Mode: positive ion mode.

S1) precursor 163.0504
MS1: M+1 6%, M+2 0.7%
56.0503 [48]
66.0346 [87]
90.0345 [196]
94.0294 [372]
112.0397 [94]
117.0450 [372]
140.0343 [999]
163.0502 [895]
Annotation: Ion C8H7N2O2+, likely [M+H]+ of C8H6N2O2; structure open. RT 12.4 min.

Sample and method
Organism or sample type: Homo sapiens
Acquired on: Thermo Q Exactive HF hybrid Orbitrap
Study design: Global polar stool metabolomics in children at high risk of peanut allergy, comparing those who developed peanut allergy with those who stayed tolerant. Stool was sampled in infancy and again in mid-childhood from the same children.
Clinical group: not peanut allergic (tolerant)
Material: feces
Run details: chromatography: HILIC; SeQuant ZIC-pHILIC (150 x 2.1 mm,5um); allergic infant: Tolerant 8 yrs
Title: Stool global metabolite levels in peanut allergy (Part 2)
